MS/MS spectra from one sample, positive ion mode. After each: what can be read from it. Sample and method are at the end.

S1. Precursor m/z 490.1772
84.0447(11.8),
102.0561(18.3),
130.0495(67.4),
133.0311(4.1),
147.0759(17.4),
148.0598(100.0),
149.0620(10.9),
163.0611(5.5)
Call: Probably not a sample metabolite as such: magnesium adduct ion, MgC17H30N4O11+. It comes off at 20 s.

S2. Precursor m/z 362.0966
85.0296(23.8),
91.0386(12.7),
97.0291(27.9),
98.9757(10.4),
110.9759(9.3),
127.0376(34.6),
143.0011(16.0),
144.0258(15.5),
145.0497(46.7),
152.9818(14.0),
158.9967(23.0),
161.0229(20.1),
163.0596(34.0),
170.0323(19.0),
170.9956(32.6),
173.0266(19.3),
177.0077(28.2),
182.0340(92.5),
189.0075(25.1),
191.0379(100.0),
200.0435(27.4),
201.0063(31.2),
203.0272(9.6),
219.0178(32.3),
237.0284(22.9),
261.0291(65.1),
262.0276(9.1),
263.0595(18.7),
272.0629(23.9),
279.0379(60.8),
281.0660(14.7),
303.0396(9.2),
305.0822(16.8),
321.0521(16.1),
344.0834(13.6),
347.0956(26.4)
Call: Mass differences fit C6H10O5 to 200.0435, C6H12O6 to 182.0340. Fragments with one fitting formula: 97.0291 C5H5O2+, 91.0386 C3H7O3+. It comes off at 23 s.

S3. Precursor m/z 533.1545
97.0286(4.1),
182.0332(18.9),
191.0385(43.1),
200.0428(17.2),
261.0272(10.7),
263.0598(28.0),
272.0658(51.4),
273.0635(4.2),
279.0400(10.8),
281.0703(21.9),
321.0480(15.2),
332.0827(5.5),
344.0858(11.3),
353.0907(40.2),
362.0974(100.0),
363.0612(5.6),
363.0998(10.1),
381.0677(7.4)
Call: Mass differences fit C6H12O6 to 353.0907. Ranked ion formulas (unconfirmed): C20H29N4O11S+ (score 0.10, explains 100%). It comes off at 24 s.

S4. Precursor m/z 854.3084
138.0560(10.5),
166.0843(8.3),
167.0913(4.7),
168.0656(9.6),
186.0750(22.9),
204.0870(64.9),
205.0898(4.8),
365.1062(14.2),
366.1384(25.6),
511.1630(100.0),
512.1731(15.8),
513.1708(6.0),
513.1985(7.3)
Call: Tentative composition C32H56NO25+. Class: Organooxygen compounds. This scan alone may not settle the call. It comes off at 29 s.
Assigned peaks: 138.0560 = C7H8NO2+; 167.0913 = C6H15O5+; 168.0656 = C8H10NO3+; 204.0870 = C8H14NO5+; 365.1062 = C14H21O11+; 366.1384 = C14H24NO10+; 512.1731 = C20H32O15+•

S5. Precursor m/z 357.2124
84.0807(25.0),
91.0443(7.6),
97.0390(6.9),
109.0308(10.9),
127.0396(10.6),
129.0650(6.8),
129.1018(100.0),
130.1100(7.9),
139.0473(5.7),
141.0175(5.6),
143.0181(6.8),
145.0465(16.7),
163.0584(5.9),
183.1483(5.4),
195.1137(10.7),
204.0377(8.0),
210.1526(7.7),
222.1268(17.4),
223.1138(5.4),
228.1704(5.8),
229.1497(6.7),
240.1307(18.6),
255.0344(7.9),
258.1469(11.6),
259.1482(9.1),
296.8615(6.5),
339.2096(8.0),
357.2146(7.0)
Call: Likely formula C16H28N4O5 ([M+H]+, ion C16H29N4O5+). This scan alone may not settle the call. It comes off at 40 s.
Assigned peaks: 84.0807 = C5H10N+; 97.0390 = C4H5N2O+; 127.0396 = C6H7O3+; 129.0650 = C5H9N2O2+; 129.1018 = C6H13N2O+; 141.0175 = C6H5O4+; 183.1483 = C10H19N2O+; 195.1137 = C10H15N2O2+; 228.1704 = C11H22N3O2+; 357.2146 = C16H29N4O5+ precursor

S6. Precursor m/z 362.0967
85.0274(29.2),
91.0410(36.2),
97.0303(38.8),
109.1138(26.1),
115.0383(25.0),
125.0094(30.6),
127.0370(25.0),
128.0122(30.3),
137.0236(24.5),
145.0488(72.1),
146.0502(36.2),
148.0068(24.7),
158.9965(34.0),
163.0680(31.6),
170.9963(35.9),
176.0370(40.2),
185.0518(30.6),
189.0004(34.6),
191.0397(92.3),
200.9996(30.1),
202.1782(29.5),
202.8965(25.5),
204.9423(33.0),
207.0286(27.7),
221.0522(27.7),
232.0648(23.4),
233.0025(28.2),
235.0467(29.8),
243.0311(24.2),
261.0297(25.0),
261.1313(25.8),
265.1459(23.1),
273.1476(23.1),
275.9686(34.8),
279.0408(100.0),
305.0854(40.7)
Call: Fragments with one fitting formula: 115.0383 C5H7O3+. It comes off at 54 s.

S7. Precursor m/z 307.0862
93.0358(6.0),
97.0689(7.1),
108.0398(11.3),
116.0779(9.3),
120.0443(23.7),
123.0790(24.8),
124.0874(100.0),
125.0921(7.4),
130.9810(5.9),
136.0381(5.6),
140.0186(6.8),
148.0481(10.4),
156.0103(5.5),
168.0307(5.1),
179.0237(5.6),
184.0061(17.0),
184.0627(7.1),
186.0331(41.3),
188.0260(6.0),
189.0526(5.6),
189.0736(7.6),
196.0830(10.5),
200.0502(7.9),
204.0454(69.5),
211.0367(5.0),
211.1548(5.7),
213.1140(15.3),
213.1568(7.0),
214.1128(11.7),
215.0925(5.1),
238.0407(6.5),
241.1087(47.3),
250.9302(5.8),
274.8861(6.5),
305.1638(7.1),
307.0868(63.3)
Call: [M+H]+ of C13H14N4O3S; best candidate, uncertain: Cc1cc(C)nc(NS(=O)(=O)c2ccc(NC=O)cc2)n1. Class: Benzene and substituted derivatives. It comes off at 156 s.
Structure candidates for C13H14N4O3S [M+H]+, most likely first: 69% Cc1cc(C)nc(NS(=O)(=O)c2ccc(NC=O)cc2)n1; 31% other
Assigned peaks: 120.0443 = C7H6NO+; 123.0790 = C6H9N3+•; 124.0874 = C6H10N3+; 184.0061 = C7H6NO3S+; 186.0331 = C6H8N3O2S+; 204.0454 = C9H8N4S+•; 213.1140 = C12H13N4+; 215.0925 = C11H11N4O+; 241.1087 = C13H13N4O+; 307.0868 = C13H15N4O3S+ precursor

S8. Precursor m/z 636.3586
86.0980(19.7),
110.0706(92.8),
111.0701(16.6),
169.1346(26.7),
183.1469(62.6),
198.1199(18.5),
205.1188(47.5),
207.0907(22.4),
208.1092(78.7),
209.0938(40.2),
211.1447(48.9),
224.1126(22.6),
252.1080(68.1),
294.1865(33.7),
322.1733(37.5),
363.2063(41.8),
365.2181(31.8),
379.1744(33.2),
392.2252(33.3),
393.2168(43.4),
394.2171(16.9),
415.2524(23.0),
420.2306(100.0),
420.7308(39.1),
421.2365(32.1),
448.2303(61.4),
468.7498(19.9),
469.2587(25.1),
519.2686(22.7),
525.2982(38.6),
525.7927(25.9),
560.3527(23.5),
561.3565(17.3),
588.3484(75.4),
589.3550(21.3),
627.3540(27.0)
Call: Fragments with one fitting formula: 169.1346 C9H17N2O+, 110.0706 C5H8N3+. Commonly read as 110.0706 (histidine immonium), though other structures fit. It comes off at 207 s.

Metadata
Source: Homo sapiens
Acquired on: maXis
Sample metadata: clinical group: healthy; material: breast milk; method: positive ESI, C18 RP-UPLC, maXis Impact, 5 uL injection; extract: methanol-water (4:1)
